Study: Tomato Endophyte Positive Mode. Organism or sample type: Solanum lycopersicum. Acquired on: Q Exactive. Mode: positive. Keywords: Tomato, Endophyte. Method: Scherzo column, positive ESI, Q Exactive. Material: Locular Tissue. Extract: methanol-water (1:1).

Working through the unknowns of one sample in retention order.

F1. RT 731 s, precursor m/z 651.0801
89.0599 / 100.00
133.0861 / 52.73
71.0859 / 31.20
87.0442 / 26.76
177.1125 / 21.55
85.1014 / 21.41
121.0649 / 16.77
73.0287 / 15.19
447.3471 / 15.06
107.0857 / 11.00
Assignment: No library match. Ranked ion formulas (unconfirmed): C27H23O19+ (score 0.17, explains 80%). Fragments with one fitting formula: 133.0861 C6H13O3+, 121.0649 C8H9O+, 107.0857 C8H11+, 89.0599 C4H9O2+, 87.0442 C4H7O2+, 85.1014 C6H13+, 73.0287 C3H5O2+, 71.0859 C5H11+. Commonly read as 133.0861 (polyethylene glycol unit), 89.0599 (polyethylene glycol unit), though other structures fit.

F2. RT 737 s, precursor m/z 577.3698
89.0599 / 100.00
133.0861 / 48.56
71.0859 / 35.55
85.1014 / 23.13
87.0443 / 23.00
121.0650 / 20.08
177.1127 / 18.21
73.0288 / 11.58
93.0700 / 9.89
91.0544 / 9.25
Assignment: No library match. No confident formula. Fragments with one fitting formula: 133.0861 C6H13O3+, 121.0650 C8H9O+, 93.0700 C7H9+, 91.0544 C7H7+, 89.0599 C4H9O2+, 87.0443 C4H7O2+, 85.1014 C6H13+, 73.0288 C3H5O2+, 71.0859 C5H11+. Commonly read as 133.0861 (polyethylene glycol unit), 89.0599 (polyethylene glycol unit), though other structures fit.

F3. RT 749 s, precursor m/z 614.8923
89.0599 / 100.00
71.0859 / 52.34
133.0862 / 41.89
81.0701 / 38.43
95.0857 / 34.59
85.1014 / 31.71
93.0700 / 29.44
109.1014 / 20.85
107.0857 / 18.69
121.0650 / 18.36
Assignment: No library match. No confident formula. Fragments with one fitting formula: 133.0862 C6H13O3+, 121.0650 C8H9O+, 109.1014 C8H13+, 107.0857 C8H11+, 95.0857 C7H11+, 93.0700 C7H9+, 89.0599 C4H9O2+, 85.1014 C6H13+, 81.0701 C6H9+, 71.0859 C5H11+. Commonly read as 133.0862 (polyethylene glycol unit), 89.0599 (polyethylene glycol unit), though other structures fit.

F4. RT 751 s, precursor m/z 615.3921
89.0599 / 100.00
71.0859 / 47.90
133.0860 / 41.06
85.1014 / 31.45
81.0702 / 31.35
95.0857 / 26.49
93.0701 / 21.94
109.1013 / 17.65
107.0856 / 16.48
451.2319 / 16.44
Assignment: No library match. Ranked ion formulas (unconfirmed): C36H55O8+ (score 0.19, explains 92%). Fragments with one fitting formula: 133.0860 C6H13O3+, 109.1013 C8H13+, 107.0856 C8H11+, 95.0857 C7H11+, 93.0701 C7H9+, 89.0599 C4H9O2+, 85.1014 C6H13+, 81.0702 C6H9+, 71.0859 C5H11+. Commonly read as 133.0860 (polyethylene glycol unit), 89.0599 (polyethylene glycol unit), though other structures fit.

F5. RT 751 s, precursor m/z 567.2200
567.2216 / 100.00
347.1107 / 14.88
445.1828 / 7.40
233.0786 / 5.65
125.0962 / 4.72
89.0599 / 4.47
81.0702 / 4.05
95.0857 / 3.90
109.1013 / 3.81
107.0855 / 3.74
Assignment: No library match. No confident formula. Fragments with one fitting formula: 125.0962 C8H13O+, 109.1013 C8H13+, 107.0855 C8H11+, 95.0857 C7H11+, 89.0599 C4H9O2+, 81.0702 C6H9+. Commonly read as 89.0599 (polyethylene glycol unit), though other structures fit.

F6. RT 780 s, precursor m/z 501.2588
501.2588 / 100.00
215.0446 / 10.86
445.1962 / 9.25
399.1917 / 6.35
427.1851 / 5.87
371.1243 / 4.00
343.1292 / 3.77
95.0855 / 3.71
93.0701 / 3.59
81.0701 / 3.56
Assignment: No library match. Ranked ion formulas (unconfirmed): C27H37N2O7+ (score 0.39, explains 96%); C23H43NaO8P+ (score 0.13, explains 96%). Losses from the precursor: C4H8 to 445.1962. Fragments with one fitting formula: 95.0855 C7H11+, 93.0701 C7H9+, 81.0701 C6H9+.

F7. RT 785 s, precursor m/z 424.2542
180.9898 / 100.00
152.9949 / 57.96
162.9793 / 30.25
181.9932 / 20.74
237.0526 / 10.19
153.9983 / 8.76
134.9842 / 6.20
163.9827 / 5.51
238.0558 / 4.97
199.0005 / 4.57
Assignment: Ion C20H40O7P+, likely [M+H]+ of C20H39O7P; structure open. The selected precursor is its M+1 isotope peak.

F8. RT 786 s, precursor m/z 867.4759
445.2331 / 100.00 (C20H39NaO7P+)
315.0964 / 10.47 (C12H21NaO6P+)
389.1704 / 10.16 (C16H31NaO7P+)
259.0342 / 8.75 (C8H13NaO6P+)
179.0680 / 7.59 (C8H12NaO3+)
343.1649 / 3.48
333.1075 / 3.26
371.1599 / 2.83
287.1015 / 2.79
Assignment: Tentative composition C40H78NaO14P2+.
